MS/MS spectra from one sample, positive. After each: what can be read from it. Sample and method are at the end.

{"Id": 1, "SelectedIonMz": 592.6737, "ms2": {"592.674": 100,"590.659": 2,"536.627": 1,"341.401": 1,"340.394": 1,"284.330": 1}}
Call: Composition C41H86N+; not identified further. RT 466 s.

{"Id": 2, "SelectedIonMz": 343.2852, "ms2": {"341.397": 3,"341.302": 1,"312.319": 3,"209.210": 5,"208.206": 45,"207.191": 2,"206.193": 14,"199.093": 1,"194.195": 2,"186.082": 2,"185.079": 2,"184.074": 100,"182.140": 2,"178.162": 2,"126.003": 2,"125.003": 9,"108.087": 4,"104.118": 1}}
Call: Tentative formulas, best first: C21H35N4+, score 0.12. RT 471 s.

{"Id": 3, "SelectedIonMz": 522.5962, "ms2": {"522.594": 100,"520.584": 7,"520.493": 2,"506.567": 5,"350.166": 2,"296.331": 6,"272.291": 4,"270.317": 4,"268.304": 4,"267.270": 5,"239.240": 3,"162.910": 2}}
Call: Tentative formulas, best first: C36H76N+, score 0.46. RT 474 s.

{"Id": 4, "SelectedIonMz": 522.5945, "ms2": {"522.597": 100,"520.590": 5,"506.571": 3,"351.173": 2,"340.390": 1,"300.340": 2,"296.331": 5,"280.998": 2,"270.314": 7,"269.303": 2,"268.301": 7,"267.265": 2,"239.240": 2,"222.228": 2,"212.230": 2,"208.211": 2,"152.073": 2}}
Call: Ion formula probably C36H76N+. RT 476 s.

{"Id": 5, "SelectedIonMz": 806.5696, "ms2": {"806.563": 17,"804.551": 25,"748.498": [12, "C42H71NO8P+ (loss of C4H10)"],"747.501": [22, "C43H72O8P+ (loss of C3H9N)"],"746.487": [10, "C43H71O8P+•"],"745.479": 14,"624.502": 11,"623.498": 31,"622.485": 13,"621.486": 50,"601.523": [14, "C39H69O4+"],"600.506": 7,"599.503": 11,"465.236": 5,"185.078": 6,"184.075": [75, "C5H15NO4P+"],"164.995": [6, "C4H6O5P+"],"146.985": [100, "C4H4O4P+"]}}
Call: Ion C46H81NO8P+, likely [M+H]+ of C46H80NO8P; structure open. Class: Glycerophospholipids. This scan alone may not settle the call. (p = 0.76). RT 483 s.

{"Id": 6, "SelectedIonMz": 804.5549, "ms2": {"804.555": 22,"748.500": 5,"747.494": [13, "C41H73NaO8P+ (loss of C3H7N)"],"746.470": 8,"745.478": [25, "C41H71NaO8P+ (loss of C3H9N)"],"624.509": [5, "C35H72NNaO4P+ (loss of C9H8O4)"],"623.498": 19,"622.489": 22,"621.486": 41,"601.516": 7,"600.503": 10,"599.505": 14,"465.241": 7,"283.999": 6,"185.077": 5,"184.075": 51,"164.997": 4,"146.984": [100, "C4H4O4P+"]}}
Call: A weak lead: PC 36:4, C44H80NO8P, [M+Na]+. (p = 0.59). RT 484 s.

{"Id": 7, "SelectedIonMz": 687.5428, "ms2": {"685.423": 2,"549.492": 3,"547.526": 1,"546.522": 2,"530.524": 2,"529.515": 10,"528.512": 28,"365.361": 3,"364.354": 3,"340.345": 1,"235.225": 2,"234.223": [27, "C16H28N+"],"207.195": 16,"206.191": [100, "C14H24N+"],"189.163": 1,"184.073": [6, "C5H15NO4P+"],"105.076": 3,"98.985": 1}}
Call: Likely the lipid PE-Cer 36:2;O2 (C38H75N2O6P, [M+H]+). (p = 0.82). RT 489 s.

{"Id": 8, "SelectedIonMz": 687.5440, "ms2": {"549.501": 2,"546.529": 3,"530.523": 3,"529.514": 14,"528.512": 26,"365.358": 3,"364.358": [5, "C24H46NO+"],"304.163": 2,"235.226": 2,"234.223": [18, "C16H28N+"],"207.195": 15,"206.191": [100, "C14H24N+"],"189.166": 3,"184.077": [4, "C12H10NO+"],"133.105": 1,"119.087": 2,"109.107": 2,"105.077": 3}}
Call: Likely the lipid PE-Cer 36:2;O2 (C38H75N2O6P, [M+H]+). (p = 0.81). RT 490 s.

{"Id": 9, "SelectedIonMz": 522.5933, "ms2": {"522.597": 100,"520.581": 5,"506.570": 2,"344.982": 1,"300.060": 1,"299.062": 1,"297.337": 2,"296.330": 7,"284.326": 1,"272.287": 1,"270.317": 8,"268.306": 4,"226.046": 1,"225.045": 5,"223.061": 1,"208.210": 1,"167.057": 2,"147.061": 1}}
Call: Ion formula probably C36H76N+. This scan alone may not settle the call. RT 508 s.

{"Id": 10, "SelectedIonMz": 806.5681, "ms2": {"806.570": [20, "C46H81NO8P+ precursor"],"804.549": 11,"747.508": 10,"746.493": 5,"745.477": 6,"624.508": 10,"623.504": 17,"622.491": 13,"621.496": 16,"603.527": 7,"602.520": [6, "C38H68NO4+"],"601.524": [11, "C39H69O4+"],"599.507": [5, "C39H67O4+"],"283.999": [5, "C10H7NO7P+"],"208.001": [37, "C5H7NO6P+"],"185.076": 7,"184.075": [100, "C5H15NO4P+"],"146.984": [72, "C4H4O4P+"]}}
Call: Ion C46H81NO8P+, likely [M+H]+ of C46H80NO8P; structure open. (p = 0.82). RT 511 s.

{"Id": 11, "SelectedIonMz": 753.5850, "ms2": {"753.585": [7, "C41H83N2NaO6P+ precursor"],"696.496": 5,"695.515": 4,"694.508": 15,"614.556": 4,"613.561": 6,"612.535": 6,"611.549": 4,"571.524": 10,"570.523": 17,"568.504": 3,"548.552": 3,"330.276": 4,"185.081": 6,"184.076": 100,"164.011": 4,"149.134": [4, "C11H17+"],"146.984": [17, "C4H4O4P+"]}}
Call: Ion formula probably C41H83N2NaO6P+. Class: Sphingolipids. (p = 0.81). RT 513 s.

{"Id": 12, "SelectedIonMz": 454.4987, "ms2": {"452.517": 56,"400.398": 2,"396.243": 2,"357.413": 2,"339.377": 3,"338.387": 3,"302.329": 6,"301.323": 16,"300.326": [100, "C19H42NO+ (loss of C11H22)"],"282.315": [6, "C19H40N+ (loss of C11H24O)"],"202.112": 2,"201.235": 3,"200.235": 8,"199.223": 2,"192.920": 2,"155.073": 2}}
Call: Ion formula probably C30H64NO+. (p = 0.81). RT 514 s.

{"Id": 13, "SelectedIonMz": 754.5790, "ms2": {"695.523": 6,"694.511": 13,"615.569": 4,"614.555": [14, "C40H72NO3+ (loss of C3H9O4P)"],"613.560": [21, "C41H73O3+ (loss of C2H8NO4P)"],"613.509": 5,"611.527": 7,"571.521": 8,"570.522": 14,"548.540": [6, "C36H70NO2+"],"331.293": 4,"330.278": 12,"185.078": 5,"184.075": [100, "C5H15NO4P+"],"164.008": 4,"149.135": 4,"146.982": 8,"125.006": 5}}
Call: Ion formula probably C43H81NO7P+. Class: Glycerophospholipids. (p = 0.70). RT 524 s.

{"Id": 14, "SelectedIonMz": 754.5783, "ms2": {"694.516": [11, "C40H73NO6P+ (loss of C3H8O)"],"615.564": 3,"614.547": 7,"613.561": [25, "C41H73O3+ (loss of C2H8NO4P)"],"611.548": [5, "C41H71O3+ (loss of C2H10NO4P)"],"572.529": 3,"571.531": 3,"570.524": 13,"570.469": 2,"330.280": 4,"307.297": 3,"184.075": 100,"173.124": 4,"164.010": 8,"150.101": 2,"146.983": 3,"141.168": 3,"95.091": 2}}
Call: Ion formula probably C43H81NO7P+. (p = 0.70). RT 526 s.

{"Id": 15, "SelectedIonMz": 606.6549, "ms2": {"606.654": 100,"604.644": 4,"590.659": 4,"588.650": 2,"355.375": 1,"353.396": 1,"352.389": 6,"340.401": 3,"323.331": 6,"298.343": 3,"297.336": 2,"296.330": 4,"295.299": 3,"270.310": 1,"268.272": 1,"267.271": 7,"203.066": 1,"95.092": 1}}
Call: Neutral losses: H2O to 588.650. RT 535 s.

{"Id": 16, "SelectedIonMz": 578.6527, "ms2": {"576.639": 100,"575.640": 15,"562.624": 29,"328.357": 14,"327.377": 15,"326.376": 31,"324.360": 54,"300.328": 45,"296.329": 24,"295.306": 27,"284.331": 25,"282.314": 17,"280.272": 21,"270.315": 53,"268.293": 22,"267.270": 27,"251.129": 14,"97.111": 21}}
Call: Not annotated. RT 536 s.

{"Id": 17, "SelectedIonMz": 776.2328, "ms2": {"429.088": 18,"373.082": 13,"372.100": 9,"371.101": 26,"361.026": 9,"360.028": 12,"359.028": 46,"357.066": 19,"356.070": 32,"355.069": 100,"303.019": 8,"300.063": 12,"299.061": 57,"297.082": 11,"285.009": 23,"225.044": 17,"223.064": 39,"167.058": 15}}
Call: Reads as siloxane background ion. (p = 0.95). RT 542 s.

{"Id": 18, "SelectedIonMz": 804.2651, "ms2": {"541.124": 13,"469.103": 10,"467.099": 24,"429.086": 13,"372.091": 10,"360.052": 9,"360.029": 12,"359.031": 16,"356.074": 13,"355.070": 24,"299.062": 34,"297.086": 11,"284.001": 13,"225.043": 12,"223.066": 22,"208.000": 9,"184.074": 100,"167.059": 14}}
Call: Reads as siloxane background ion. This scan alone may not settle the call. (p = 0.93). RT 543 s.

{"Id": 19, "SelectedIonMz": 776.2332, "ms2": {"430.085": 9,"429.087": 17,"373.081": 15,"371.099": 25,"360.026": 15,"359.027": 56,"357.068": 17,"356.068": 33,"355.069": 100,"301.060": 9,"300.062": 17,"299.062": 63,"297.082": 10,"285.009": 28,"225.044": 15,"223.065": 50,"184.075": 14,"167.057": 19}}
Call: Reads as siloxane background ion. (p = 0.95). RT 543 s.

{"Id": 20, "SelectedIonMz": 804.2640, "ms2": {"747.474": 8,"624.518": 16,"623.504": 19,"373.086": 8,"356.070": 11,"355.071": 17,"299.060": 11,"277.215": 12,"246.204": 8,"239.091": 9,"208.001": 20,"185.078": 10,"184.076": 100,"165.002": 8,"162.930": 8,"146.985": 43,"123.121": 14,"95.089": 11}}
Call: Reads as siloxane background ion. This scan alone may not settle the call. (p = 0.93). RT 544 s.

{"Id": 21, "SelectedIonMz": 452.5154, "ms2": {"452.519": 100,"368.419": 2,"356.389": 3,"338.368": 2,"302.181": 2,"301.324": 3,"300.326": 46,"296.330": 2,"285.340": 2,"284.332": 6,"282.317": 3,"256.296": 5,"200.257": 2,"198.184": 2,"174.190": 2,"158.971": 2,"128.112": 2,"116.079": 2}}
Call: Ion formula probably C31H66N+. RT 549 s.

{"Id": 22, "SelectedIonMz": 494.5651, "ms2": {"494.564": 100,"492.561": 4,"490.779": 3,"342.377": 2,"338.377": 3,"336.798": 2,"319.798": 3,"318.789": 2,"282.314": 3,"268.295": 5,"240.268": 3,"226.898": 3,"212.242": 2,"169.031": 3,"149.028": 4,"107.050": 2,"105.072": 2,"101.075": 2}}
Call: Ion formula probably C34H72N+. RT 550 s.

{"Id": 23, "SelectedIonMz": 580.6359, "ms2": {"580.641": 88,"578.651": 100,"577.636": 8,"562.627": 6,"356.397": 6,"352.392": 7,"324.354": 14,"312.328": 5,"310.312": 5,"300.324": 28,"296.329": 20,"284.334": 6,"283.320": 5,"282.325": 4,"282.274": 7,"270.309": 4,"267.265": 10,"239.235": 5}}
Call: Ion formula probably C39H82NO+. This scan alone may not settle the call. RT 550 s.

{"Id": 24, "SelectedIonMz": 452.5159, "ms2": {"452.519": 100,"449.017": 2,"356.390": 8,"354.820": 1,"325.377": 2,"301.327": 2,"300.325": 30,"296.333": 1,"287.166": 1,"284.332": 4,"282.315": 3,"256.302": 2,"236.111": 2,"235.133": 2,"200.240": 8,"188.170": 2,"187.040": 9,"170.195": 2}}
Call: Ion formula probably C31H66N+. RT 551 s.

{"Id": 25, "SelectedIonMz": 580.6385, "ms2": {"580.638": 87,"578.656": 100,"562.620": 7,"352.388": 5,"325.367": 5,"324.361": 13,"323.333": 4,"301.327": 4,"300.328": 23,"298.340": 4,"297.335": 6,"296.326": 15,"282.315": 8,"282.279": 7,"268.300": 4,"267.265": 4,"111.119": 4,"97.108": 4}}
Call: Ion formula probably C39H82NO+. This scan alone may not settle the call. RT 559 s.

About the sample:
Acquired on: impact
Study design: Extracts of Trachymyrmex septentrionalis fungus garden and ants (adults, and treated groups) colonized or treated with three Trichoderma strains, compared with PBS control. The design aims to profile metabolites produced by Trichoderma in fungus gardens.
Run type: blank
Data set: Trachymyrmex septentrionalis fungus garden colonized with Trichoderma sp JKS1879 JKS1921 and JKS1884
Keywords: Fungus garden, Trichoderma
